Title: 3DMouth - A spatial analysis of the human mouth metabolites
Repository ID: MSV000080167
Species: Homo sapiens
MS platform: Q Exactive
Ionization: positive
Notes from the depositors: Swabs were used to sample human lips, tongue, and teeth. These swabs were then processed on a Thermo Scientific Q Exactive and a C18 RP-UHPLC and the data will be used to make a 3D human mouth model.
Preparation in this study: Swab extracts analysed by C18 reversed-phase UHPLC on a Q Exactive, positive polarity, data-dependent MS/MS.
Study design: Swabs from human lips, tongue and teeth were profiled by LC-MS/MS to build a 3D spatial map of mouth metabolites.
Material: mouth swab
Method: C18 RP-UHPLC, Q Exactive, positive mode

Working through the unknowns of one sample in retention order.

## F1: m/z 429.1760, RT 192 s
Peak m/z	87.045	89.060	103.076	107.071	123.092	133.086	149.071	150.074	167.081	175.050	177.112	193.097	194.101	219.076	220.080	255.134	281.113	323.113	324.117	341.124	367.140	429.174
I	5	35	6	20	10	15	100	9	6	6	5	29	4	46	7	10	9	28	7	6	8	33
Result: Peaks explained: 323.113 C17H15N4O3+, 219.076 C11H11N2O3+, 193.097 C10H13N2O2+, 149.071 C8H9N2O+. Ion formula probably C21H25N4O6+. (p = 0.56).
Possible structures for C21H24N4O6 [M+H]+ (probability): Cc1ccc(NC(=O)Nc2ccc(C)c(NC(=O)OCCOCCO)c2)cc1N=C=O (in silico), p=0.14; none of these, p=0.86

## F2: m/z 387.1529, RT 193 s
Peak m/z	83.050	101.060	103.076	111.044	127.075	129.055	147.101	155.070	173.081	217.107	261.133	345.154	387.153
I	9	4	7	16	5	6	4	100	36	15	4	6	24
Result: C18H24N2NaO6+; most likely C18H24N2O6 as [M+Na]+. No structure assigned. Another ion of the same compound would help confirm this. (p = 0.75)

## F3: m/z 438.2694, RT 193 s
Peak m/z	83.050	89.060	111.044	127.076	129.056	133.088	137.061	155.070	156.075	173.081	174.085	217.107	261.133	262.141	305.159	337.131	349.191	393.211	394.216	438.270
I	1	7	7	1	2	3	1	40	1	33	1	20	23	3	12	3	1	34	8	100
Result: Precursor loses C2H7N to 393.211. By mass alone: 89.060 C4H9O2+. Formula candidates: C24H40NO4S+ (score 0.48, explains 90%); C20H40NO9+ (score 0.31, explains 88%).

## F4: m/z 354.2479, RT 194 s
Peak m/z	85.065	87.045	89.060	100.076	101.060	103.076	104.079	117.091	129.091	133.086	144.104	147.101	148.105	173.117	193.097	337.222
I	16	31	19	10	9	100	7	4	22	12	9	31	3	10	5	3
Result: C16H36NO7+; most likely C16H32O7 as [M+NH4]+. No structure assigned. Likely class: Organooxygen compounds. This scan alone may not settle the call. (p = 0.79)

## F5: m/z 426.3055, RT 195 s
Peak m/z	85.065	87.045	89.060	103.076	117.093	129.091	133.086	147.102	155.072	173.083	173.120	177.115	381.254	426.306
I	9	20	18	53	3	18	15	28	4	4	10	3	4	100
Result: By mass alone: 89.060 C4H9O2+, 87.045 C4H7O2+. Formula candidates: C20H44NO8+ (score 0.12, explains 83%).

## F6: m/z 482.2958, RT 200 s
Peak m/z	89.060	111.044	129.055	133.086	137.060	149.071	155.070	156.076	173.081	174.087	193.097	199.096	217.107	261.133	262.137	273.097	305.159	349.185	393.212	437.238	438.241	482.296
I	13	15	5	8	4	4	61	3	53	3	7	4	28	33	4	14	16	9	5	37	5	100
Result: Precursor loses C2H7N to 437.238. Fragments: 437.238 C20H37O10+, 261.133 C12H21O6+, 173.081 C8H13O4+. Ion formula probably C22H44NO10+. (p = 0.60)

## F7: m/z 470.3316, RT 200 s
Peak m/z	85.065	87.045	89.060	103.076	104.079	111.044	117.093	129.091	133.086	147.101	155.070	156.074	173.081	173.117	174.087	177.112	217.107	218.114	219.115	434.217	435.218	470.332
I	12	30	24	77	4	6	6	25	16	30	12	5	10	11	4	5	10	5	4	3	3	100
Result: By mass alone: 117.093 C6H13O2+, 89.060 C4H9O2+, 87.045 C4H7O2+.

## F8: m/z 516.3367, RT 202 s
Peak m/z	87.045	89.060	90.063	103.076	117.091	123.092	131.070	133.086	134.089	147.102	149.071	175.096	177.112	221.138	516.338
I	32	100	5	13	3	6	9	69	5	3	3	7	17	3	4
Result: Main product ions: 177.112 C8H17O4+, 103.076 C5H11O2+, 89.060 C4H9O2+, 87.045 C4H7O2+. Ion formula probably C23H50NO11+. Likely class: Organooxygen compounds. (p = 0.67).
Possible structures for C23H46O11 [M+NH4]+ (probability): C=CCOCCOCCOCCOCCOCCOCCOCCOCCOCCOCCO, p=0.15; C=C(C)OCCOCCOCCOCCOCCOCCOCCOCCOCCOCCO (in silico), p=0.07; none of these, p=0.78

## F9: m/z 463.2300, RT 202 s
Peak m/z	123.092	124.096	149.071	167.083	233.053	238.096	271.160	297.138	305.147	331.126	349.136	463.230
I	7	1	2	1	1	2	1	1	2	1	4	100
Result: Ion formula probably C20H40KO9+. Another ion of the same compound would help confirm this.

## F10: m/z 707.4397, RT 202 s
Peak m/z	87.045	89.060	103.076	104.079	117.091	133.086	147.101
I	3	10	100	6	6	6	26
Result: Fragment formulas: 147.101 C7H15O3+, 103.076 C5H11O2+, 89.060 C4H9O2+. Ion formula probably C32H67O16+. (p = 0.64).
Possible structures for C32H66O16 [M+H]+ (probability): COCCOCCOCCOCCOCCOCCOCCOCCOCCOCCOCCOCCOCCOCCOCCOC, p=0.46; none of these, p=0.54

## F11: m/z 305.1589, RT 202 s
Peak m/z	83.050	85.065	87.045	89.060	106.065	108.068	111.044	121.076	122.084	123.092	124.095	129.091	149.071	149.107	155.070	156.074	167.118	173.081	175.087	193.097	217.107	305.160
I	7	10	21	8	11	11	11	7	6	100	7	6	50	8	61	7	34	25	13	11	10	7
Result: Ion formula C14H25O7+; adduct and structure open. This scan alone may not settle the call. Much of the strong signal is not assigned to this ion.

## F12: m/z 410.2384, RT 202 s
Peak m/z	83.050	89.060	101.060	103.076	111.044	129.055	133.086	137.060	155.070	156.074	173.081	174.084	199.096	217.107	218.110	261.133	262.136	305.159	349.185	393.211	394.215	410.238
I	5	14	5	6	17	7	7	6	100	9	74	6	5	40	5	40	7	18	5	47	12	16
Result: Precursor loses NH3 to 393.211. Assigned ions: 393.211 C18H33O9+, 305.159 C14H25O7+, 261.133 C12H21O6+, 217.107 C10H17O5+, 173.081 C8H13O4+, 111.044 C6H7O2+. C18H36NO9+; most likely C18H32O9 as [M+NH4]+. No structure assigned. (p = 0.89).
Possible structures for C18H32O9 [M+NH4]+ (probability): O=C1CCCCC(=O)OCCOCCOCCOCCOCCOCCO1 (in silico), p=0.12; none of these, p=0.88

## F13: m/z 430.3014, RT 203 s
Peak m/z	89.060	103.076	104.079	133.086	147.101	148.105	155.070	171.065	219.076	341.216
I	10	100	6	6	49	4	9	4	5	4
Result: Fragment formulas: 147.101 C7H15O3+, 103.076 C5H11O2+, 89.060 C4H9O2+. Ion formula probably C19H44NO9+. (p = 0.75)

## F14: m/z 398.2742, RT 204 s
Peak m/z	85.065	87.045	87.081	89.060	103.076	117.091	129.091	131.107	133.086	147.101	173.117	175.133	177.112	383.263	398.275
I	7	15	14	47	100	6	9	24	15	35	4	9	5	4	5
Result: Peaks explained: 147.101 C7H15O3+, 131.107 C7H15O2+, 103.076 C5H11O2+, 89.060 C4H9O2+. [M+NH4]+ of C18H36O8; best candidate, uncertain: C=CCOCCOCCOCCOCCOCCOCCOCCOC. Likely class: Organooxygen compounds. (p = 0.66).
Possible structures for C18H36O8 [M+NH4]+ (probability): C=CCOCCOCCOCCOCCOCCOCCOCCOC, p=0.66; none of these, p=0.34

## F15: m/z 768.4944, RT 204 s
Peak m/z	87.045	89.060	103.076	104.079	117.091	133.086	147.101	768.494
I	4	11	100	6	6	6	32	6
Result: [M+NH4]+ of C34H70O17; best candidate, uncertain: COCCOCCOCCOCCOCCOCCOCCOCCOCCOCCOCCOCCOCCOCCOCCOCCOC. Likely class: Organooxygen compounds. (p = 0.64).
Possible structures for C34H70O17 [M+NH4]+ (probability): COCCOCCOCCOCCOCCOCCOCCOCCOCCOCCOCCOCCOCCOCCOCCOCCOC, p=0.64; none of these, p=0.36

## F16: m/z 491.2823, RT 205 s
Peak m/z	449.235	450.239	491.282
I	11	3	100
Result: Precursor loses C3H6 to 449.235. [M+Na]+ of C22H44O10; best candidate, uncertain: C=CCOCCOCCOCCOCCOCCOCCOCCOCCOCCOC. Likely class: Organooxygen compounds. Another ion of the same compound would help confirm this. (p = 0.56)

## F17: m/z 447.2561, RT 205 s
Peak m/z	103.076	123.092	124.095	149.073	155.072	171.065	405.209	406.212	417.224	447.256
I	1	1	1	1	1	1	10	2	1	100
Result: Precursor loses C3H6 to 405.209. C20H40NaO9+; most likely C20H40O9 as [M+Na]+. No structure assigned. Likely class: Organooxygen compounds. Another ion of the same compound would help confirm this. (p = 0.87)

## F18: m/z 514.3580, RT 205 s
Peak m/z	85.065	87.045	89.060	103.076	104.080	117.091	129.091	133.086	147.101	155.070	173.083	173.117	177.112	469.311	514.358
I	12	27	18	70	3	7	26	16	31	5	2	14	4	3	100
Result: By mass alone: 89.060 C4H9O2+, 87.045 C4H7O2+.

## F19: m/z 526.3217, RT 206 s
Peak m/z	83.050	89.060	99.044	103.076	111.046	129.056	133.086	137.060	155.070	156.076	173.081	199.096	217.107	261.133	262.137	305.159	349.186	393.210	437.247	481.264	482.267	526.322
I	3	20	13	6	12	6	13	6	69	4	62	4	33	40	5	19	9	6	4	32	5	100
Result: Precursor loses C2H7N to 481.264. Fragment formulas: 261.133 C12H21O6+, 173.081 C8H13O4+. Ion formula probably C24H48NO11+. (p = 0.53)

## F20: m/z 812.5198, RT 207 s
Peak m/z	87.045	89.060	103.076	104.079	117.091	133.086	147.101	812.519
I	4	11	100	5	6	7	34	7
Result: Fragment formulas: 147.101 C7H15O3+, 117.091 C6H13O2+, 103.076 C5H11O2+, 89.060 C4H9O2+. [M+NH4]+ of C36H74O18; best candidate, uncertain: COCCOCCOCCOCCOCCOCCOCCOCCOCCOCCOCCOCCOCCOCCOCCOCCOCCOC. Likely class: Organooxygen compounds. (p = 0.58).
Possible structures for C36H74O18 [M+NH4]+ (probability): COCCOCCOCCOCCOCCOCCOCCOCCOCCOCCOCCOCCOCCOCCOCCOCCOCCOC, p=0.58; COCCOCCOCCOCCOCCOCC(COCCOCCOCCOCCOCCOC)OCCOCCOCCOCCOCCOC, p=0.05; none of these, p=0.37

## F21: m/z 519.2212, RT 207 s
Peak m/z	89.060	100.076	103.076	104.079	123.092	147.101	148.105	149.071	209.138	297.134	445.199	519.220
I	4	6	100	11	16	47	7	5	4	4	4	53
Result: C22H40KO11+; most likely C22H40O11 as [M+K]+. No structure assigned. Another ion of the same compound would help confirm this. (p = 0.81)

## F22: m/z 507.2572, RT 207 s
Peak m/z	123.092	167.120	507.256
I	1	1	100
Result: Ion formula C22H44KO10+; adduct and structure open. Another ion of the same compound would help confirm this.
